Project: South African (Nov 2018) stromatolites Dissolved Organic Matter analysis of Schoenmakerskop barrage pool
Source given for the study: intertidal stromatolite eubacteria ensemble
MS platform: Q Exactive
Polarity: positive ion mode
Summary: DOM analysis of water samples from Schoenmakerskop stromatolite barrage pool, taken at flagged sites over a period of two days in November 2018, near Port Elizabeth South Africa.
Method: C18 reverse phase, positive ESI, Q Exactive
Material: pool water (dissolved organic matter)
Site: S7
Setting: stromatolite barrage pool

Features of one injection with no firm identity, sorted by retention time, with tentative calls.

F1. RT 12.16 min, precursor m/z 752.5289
81.070 [16] [C6H9+] 95.085 [17] [C7H11+] 105.070 [17] [C8H9+] 109.101 [16] [C8H13+] 119.085 [13] [C9H11+] 144.102 [23] [C7H14NO2+] 236.149 [103] [C10H22NO5+] 470.277 [29] 482.385 [19] [C28H52NO5+] 488.288 [29] 500.395 [21] [C28H54NO6+] 576.496 [274] [C34H67NNaO4+] 734.513 [28] 752.529 [999] [C40H75NNaO10+ (precursor)]
What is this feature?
Tentatively CCCCCCC=CCCCCCCCCCC(O)C(COC1OC(C(=O)O)C(O)C(O)C1O)NC(=O)C(O)CCCCCCCCCCCC or a related isomer (C40H75NO10, [M+Na]+). Class: Sphingolipids. This ion alone may not settle the call.

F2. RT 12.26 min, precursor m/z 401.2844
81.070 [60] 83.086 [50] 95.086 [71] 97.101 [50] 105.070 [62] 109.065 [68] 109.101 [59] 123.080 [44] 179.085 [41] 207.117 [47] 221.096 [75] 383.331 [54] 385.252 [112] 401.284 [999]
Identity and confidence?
Candidate ion formulas, none certain: C29H37O+ 0.86. Under C29H37O+: fragment formulas: 385.252 C28H33O+, 221.096 C16H13O+, 207.117 C16H15+, 179.085 C14H11+, 109.101 C8H13+, 109.065 C7H9O+, 105.070 C8H9+, 97.101 C7H13+, 95.086 C7H11+, 83.086 C6H11+, 81.070 C6H9+.

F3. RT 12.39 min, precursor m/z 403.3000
81.070 [95] [C6H9+] 83.086 [163] [C6H11+] 85.101 [176] [C6H13+] 95.085 [132] [C7H11+] 97.101 [121] [C7H13+] 105.070 [178] [C8H9+] 107.085 [71] [C8H11+] 109.101 [83] [C8H13+] 111.117 [66] [C8H15+] 171.080 [207] [C12H11O+] 207.116 [67] [C16H15+] 221.096 [240] [C16H13O+] 263.143 [177] [C19H19O+] 403.299 [999] [C29H39O+ (precursor)]
Best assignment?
Best ion formula, uncertain: C29H39O+.

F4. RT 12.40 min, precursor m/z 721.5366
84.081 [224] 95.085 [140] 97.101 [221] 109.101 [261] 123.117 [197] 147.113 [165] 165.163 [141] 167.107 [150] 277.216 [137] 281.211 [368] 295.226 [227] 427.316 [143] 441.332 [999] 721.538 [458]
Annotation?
Candidate ion formulas, none certain: C41H73N2O8+ 0.86. If right, neutral C41H72N2O8, [M+H]+. Under C41H73N2O8+: assigned ions: 441.332 C24H45N2O5+, 427.316 C23H43N2O5+, 295.226 C18H31O3+, 281.211 C17H29O3+, 277.216 C18H29O2+, 167.107 C10H15O2+, 165.163 C12H21+, 147.113 C6H15N2O2+, 123.117 C9H15+, 109.101 C8H13+, 97.101 C7H13+, 95.085 C7H11+, 84.081 C5H10N+.

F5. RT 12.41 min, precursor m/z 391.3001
81.070 [177] [C6H9+] 83.086 [115] [C6H11+] 95.086 [105] [C7H11+] 105.070 [118] [C8H9+] 107.086 [72] [C8H11+] 109.101 [54] [C8H13+] 121.101 [54] 123.117 [378] [C9H15+] 149.023 [72] 155.086 [61] [C12H11+] 223.111 [52] [C16H15O+] 247.148 [51] [C19H19+] 265.158 [143] [C19H21O+] 391.299 [999] [C28H39O+ (precursor)]
What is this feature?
Best ion formula, uncertain: C28H39O+. A better scan would help confirm this.

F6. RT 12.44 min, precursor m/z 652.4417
81.070 [201] [C6H9+] 95.085 [313] [C7H11+] 97.101 [203] [C7H13+] 107.086 [286] [C8H11+] 109.101 [312] [C8H13+] 119.086 [210] [C9H11+] 137.096 [159] [C9H13O+] 175.148 [295] [C13H19+] 193.159 [168] [C13H21O+] 211.169 [514] [C13H23O2+] 249.185 [211] [C16H25O2+] 267.195 [658] [C16H27O3+] 350.232 [300] [C20H32NO4+] 368.242 [999] [C20H34NO5+]
Which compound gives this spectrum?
Best ion formula, uncertain: C36H62NO9+.

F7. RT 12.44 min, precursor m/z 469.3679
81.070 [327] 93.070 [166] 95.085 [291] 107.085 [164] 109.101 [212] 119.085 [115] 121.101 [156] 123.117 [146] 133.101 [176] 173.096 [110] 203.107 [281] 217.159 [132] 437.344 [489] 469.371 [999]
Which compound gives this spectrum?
By mass alone: 123.117 C9H15+, 119.085 C9H11+, 109.101 C8H13+, 107.085 C8H11+, 95.085 C7H11+, 93.070 C7H9+, 81.070 C6H9+.

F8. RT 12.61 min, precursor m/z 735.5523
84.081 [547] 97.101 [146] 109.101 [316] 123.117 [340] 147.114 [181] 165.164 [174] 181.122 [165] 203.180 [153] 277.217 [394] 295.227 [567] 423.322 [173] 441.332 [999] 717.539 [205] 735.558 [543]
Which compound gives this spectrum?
Candidate ion formulas, none certain: C42H75N2O8+ 0.66. If right, neutral C42H74N2O8, [M+H]+. Under C42H75N2O8+: fragment formulas: 717.539 C42H73N2O7+, 441.332 C24H45N2O5+, 423.322 C24H43N2O4+, 295.227 C18H31O3+, 277.217 C18H29O2+, 203.180 C15H23+, 181.122 C11H17O2+, 165.164 C12H21+, 147.114 C6H15N2O2+, 123.117 C9H15+, 109.101 C8H13+, 97.101 C7H13+, 84.081 C5H10N+.

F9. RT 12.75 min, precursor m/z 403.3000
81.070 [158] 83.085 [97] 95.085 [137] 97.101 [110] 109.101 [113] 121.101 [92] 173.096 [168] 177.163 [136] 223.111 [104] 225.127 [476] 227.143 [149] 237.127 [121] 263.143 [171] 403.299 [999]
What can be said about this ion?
Candidate ion formulas, none certain: C29H39O+ 0.90. Under C29H39O+: peaks explained: 263.143 C19H19O+, 237.127 C17H17O+, 227.143 C16H19O+, 225.127 C16H17O+, 223.111 C16H15O+, 177.163 C13H21+, 173.096 C12H13O+, 109.101 C8H13+, 97.101 C7H13+, 95.085 C7H11+, 83.085 C6H11+, 81.070 C6H9+.

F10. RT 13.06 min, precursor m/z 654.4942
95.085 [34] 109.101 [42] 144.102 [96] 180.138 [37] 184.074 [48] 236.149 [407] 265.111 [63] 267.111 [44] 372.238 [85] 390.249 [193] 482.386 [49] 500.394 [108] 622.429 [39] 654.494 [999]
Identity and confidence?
Candidate ion formulas, none certain: C37H68NO8+ 0.68. Under C37H68NO8+: assigned ions: 500.394 C28H54NO6+, 390.249 C19H36NO7+, 372.238 C19H34NO6+, 236.149 C10H22NO5+, 180.138 C11H18NO+, 144.102 C7H14NO2+, 109.101 C8H13+, 95.085 C7H11+.

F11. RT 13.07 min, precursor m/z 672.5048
95.086 [58] [C7H11+] 144.102 [123] 236.149 [739] [C10H22NO5+] 386.255 [57] [C20H36NO6+] 404.265 [153] [C20H38NO7+] 416.263 [85] [C21H38NO7+] 434.274 [85] [C21H40NO8+] 454.355 [54] 456.367 [95] [C26H50NO5+] 472.362 [100] [C26H50NO6+] 474.379 [139] [C26H52NO6+] 640.478 [999] [C36H66NO8+] 654.499 [66] 672.505 [800] [C37H70NO9+ (precursor)]
Identity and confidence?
Best ion formula, uncertain: C37H70NO9+.

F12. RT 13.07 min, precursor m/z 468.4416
81.070 [53] [C6H9+] 84.081 [42] [C5H10N+] 85.065 [60] [C5H9O+] 95.085 [26] 102.091 [176] [C5H12NO+] 123.117 [34] [C9H15+] 311.294 [511] [C20H39O2+] 328.321 [96] [C20H42NO2+] 368.352 [758] [C23H46NO2+] 386.180 [38] 427.211 [32] 468.441 [999] [C29H58NO3+ (precursor)]
Identity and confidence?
Tentatively CCCCCCCCCCCCCCCCCC(=O)OCCN1C(C)(C)CC(O)CC1(C)C or a related isomer (C29H57NO3, [M+H]+). Class: Fatty Acyls.
Possible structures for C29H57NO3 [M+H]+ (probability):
  0.41 CCCCCCCCCCCCCCCCCC(=O)OCCN1C(C)(C)CC(O)CC1(C)C
  0.59 something else

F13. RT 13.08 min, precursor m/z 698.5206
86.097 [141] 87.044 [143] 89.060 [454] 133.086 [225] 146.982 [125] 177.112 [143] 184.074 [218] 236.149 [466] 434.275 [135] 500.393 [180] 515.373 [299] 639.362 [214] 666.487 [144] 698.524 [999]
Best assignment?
By mass alone: 89.060 C4H9O2+, 87.044 C4H7O2+, 86.097 C5H12N+. Commonly read as 89.060 (polyethylene glycol unit), though other structures fit.

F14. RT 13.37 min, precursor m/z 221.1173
90.977 [999] 105.070 [92] [C8H9+] 119.086 [105] [C9H11+] 133.101 [114] 137.060 [94] [C8H9O2+] 147.117 [103] [C11H15+] 161.096 [278] [C11H13O+] 161.133 [160] 165.055 [207] [C9H9O3+] 174.985 [98] 175.112 [115] [C12H15O+] 179.106 [257] [C11H15O2+] 203.107 [146] [C13H15O2+] 221.117 [501] [C13H17O3+ (precursor)]
Which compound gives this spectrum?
The ion is C13H17O3+.

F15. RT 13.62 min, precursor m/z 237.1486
90.977 [254] 107.085 [181] [C8H11+] 121.101 [195] 135.080 [184] [C9H11O+] 149.096 [190] [C10H13O+] 159.117 [197] [C12H15+] 163.112 [165] [C11H15O+] 177.091 [203] [C11H13O2+] 177.127 [225] [C12H17O+] 191.143 [190] [C13H19O+] 213.923 [580] 219.101 [186] 219.138 [360] [C14H19O2+] 237.148 [999] [C14H21O3+ (precursor)]
Identity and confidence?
Ion C14H21O3+, likely [M+H]+ of C14H20O3; structure open.

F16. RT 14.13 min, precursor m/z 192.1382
100.076 [64] [C5H10NO+] 119.049 [999] [C8H7O+] 169.039 [30] 192.138 [905] [C12H18NO+ (precursor)]
Which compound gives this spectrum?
The ion is C12H18NO+. Class: Benzene and substituted derivatives. A better scan would help confirm this.
